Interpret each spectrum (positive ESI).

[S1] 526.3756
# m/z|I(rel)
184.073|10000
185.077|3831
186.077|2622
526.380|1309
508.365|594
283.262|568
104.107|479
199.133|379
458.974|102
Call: The ion is C26H55NO7P+. Likely class: Glycerophospholipids. The selected precursor is its M+2 isotope peak. Retention 529 s.

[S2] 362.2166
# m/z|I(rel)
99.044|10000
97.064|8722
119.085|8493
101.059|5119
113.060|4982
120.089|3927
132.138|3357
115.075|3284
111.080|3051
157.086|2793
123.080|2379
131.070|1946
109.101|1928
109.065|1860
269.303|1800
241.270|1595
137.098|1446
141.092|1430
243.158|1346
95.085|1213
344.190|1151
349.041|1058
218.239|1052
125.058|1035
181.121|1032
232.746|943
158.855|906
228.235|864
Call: Best ion formula, uncertain: C17H32NO7+. Retention 509 s.
Annotated peaks: m/z 95.085 C7H11+; m/z 97.064 C6H9O+; m/z 99.044 C5H7O2+; m/z 101.059 C5H9O2+; m/z 109.065 C7H9O+; m/z 109.101 C8H13+; m/z 111.080 C7H11O+; m/z 113.060 C6H9O2+; m/z 115.075 C6H11O2+; m/z 119.085 C9H11+; m/z 123.080 C8H11O+; m/z 131.070 C6H11O3+; m/z 157.086 C8H13O3+; m/z 181.121 C11H17O2+; m/z 243.158 C13H23O4+

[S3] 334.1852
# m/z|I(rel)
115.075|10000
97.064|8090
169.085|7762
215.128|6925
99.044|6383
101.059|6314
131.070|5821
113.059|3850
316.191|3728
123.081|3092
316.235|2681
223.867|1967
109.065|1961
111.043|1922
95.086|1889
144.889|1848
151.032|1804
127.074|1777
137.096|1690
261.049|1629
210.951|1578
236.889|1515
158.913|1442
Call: Best ion formula, uncertain: C15H28NO7+. The call may need more than this one scan. Retention 526 s.
Annotated peaks: m/z 95.086 C7H11+; m/z 97.064 C6H9O+; m/z 99.044 C5H7O2+; m/z 101.059 C5H9O2+; m/z 109.065 C7H9O+; m/z 111.043 C6H7O2+; m/z 113.059 C6H9O2+; m/z 115.075 C6H11O2+; m/z 123.081 C8H11O+; m/z 127.074 C7H11O2+; m/z 131.070 C6H11O3+; m/z 137.096 C9H13O+; m/z 169.085 C9H13O3+; m/z 215.128 C11H19O4+

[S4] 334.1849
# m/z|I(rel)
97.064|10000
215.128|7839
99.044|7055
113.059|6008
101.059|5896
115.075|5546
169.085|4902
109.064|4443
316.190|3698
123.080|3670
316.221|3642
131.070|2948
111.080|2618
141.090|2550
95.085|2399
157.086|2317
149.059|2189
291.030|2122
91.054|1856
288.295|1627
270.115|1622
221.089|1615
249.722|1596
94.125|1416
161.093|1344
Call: Best ion formula, uncertain: C15H28NO7+. The call may need more than this one scan. Retention 518 s.
Annotated peaks: m/z 91.054 C7H7+; m/z 95.085 C7H11+; m/z 97.064 C6H9O+; m/z 99.044 C5H7O2+; m/z 101.059 C5H9O2+; m/z 109.064 C7H9O+; m/z 111.080 C7H11O+; m/z 113.059 C6H9O2+; m/z 115.075 C6H11O2+; m/z 123.080 C8H11O+; m/z 131.070 C6H11O3+; m/z 141.090 C8H13O2+; m/z 149.059 C9H9O2+; m/z 157.086 C8H13O3+; m/z 169.085 C9H13O3+; m/z 215.128 C11H19O4+

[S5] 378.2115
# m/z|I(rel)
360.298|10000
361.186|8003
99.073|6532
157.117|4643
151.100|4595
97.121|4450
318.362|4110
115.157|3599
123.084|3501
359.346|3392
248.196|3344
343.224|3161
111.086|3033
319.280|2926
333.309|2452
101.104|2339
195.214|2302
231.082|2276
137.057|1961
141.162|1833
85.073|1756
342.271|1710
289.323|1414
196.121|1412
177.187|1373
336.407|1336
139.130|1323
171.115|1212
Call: Best ion formula, uncertain: C17H32NO8+. A better scan would help confirm this. Much of the strong signal is not assigned to this ion. Retention 509 s.

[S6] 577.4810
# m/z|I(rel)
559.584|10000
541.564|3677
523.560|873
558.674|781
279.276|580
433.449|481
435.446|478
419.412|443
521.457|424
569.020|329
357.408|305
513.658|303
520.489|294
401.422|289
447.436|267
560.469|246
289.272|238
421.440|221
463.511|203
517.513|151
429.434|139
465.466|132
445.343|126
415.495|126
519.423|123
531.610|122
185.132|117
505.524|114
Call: The ion is C36H65O5+. A better scan would help confirm this. Much of the strong signal is not assigned to this ion. Retention 514 s.

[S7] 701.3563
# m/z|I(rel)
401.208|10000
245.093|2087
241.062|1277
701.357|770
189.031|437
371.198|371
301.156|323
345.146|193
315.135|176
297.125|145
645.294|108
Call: Best ion formula, uncertain: C35H59O10P2+. Retention 512 s.
Annotated peaks: m/z 189.031 C7H10O4P+; m/z 241.062 C11H14O4P+; m/z 245.093 C11H18O4P+; m/z 401.208 C20H34O6P+; m/z 701.357 C35H59O10P2+ (precursor)

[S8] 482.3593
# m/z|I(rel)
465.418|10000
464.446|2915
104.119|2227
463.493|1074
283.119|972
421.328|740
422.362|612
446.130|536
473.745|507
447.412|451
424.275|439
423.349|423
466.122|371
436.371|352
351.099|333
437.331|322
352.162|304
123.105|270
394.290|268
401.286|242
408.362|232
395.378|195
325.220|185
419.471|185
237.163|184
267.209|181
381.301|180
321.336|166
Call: The ion is C24H53NO6P+. A better scan would help confirm this. Much of the strong signal is not assigned to this ion. Retention 507 s.

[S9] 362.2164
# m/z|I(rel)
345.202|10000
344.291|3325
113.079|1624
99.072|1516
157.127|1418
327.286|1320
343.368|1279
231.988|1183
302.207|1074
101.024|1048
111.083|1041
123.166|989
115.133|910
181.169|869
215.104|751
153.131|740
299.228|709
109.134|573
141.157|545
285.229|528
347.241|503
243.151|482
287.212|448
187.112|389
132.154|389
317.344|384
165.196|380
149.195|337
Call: The ion is C17H32NO7+. A better scan would help confirm this. Much of the strong signal is not assigned to this ion. Retention 518 s.

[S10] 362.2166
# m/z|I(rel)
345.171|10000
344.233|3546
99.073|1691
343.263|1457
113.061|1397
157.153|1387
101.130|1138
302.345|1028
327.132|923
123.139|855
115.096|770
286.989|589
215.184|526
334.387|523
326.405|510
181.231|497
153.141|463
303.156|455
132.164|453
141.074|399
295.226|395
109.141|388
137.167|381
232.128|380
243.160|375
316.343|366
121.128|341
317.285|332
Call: The ion is C17H32NO7+. A better scan would help confirm this. Much of the strong signal is not assigned to this ion. Retention 510 s.

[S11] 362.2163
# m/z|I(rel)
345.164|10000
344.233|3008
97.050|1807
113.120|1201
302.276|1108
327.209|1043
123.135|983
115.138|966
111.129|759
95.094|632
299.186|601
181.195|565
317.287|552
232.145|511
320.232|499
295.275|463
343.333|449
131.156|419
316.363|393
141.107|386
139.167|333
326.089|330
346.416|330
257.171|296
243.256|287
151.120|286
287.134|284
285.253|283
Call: The ion is C17H32NO7+. A better scan would help confirm this. Much of the strong signal is not assigned to this ion. Retention 527 s.

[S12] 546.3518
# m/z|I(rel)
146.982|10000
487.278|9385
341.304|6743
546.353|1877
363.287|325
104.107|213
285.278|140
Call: Likely the lipid LPC 18:0 (C26H54NO7P, [M+Na]+). Retention 528 s.
Annotated peaks: m/z 146.982 C2H5NaO4P+; m/z 341.304 C21H41O3+; m/z 487.278 C23H45NaO7P+ (loss of C3H9N); m/z 546.353 C26H54NNaO7P+ (precursor)

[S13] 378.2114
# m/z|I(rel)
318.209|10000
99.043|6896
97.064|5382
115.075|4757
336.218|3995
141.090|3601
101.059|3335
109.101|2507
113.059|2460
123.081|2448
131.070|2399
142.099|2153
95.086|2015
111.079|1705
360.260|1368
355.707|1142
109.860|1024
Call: Likely formula C17H28O8 ([M+NH4]+, ion C17H32NO8+). A better scan would help confirm this. Retention 517 s.
Annotated peaks: m/z 95.086 C7H11+; m/z 97.064 C6H9O+; m/z 99.043 C5H7O2+; m/z 101.059 C5H9O2+; m/z 109.101 C8H13+; m/z 113.059 C6H9O2+; m/z 115.075 C6H11O2+; m/z 123.081 C8H11O+; m/z 131.070 C6H11O3+; m/z 141.090 C8H13O2+

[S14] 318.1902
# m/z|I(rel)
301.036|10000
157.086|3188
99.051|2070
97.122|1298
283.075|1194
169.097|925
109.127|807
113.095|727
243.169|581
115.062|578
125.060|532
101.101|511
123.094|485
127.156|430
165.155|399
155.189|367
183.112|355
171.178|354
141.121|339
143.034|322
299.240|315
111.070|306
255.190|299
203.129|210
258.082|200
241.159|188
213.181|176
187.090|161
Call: The ion is C15H28NO6+. A better scan would help confirm this. Much of the strong signal is not assigned to this ion. Retention 523 s.

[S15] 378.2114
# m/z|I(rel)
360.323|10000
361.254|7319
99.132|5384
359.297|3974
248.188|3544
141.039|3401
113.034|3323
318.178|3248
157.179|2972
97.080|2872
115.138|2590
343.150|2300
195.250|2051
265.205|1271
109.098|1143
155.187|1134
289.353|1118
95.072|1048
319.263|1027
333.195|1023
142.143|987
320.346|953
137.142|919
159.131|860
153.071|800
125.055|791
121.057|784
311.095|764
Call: Best ion formula, uncertain: C17H32NO8+. A better scan would help confirm this. Much of the strong signal is not assigned to this ion. Retention 517 s.

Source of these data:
Mass spectrometer: LTQ Velos ETD
Method: LC-MS/MS lipidomics positive mode
Run type: pooled QC
Project: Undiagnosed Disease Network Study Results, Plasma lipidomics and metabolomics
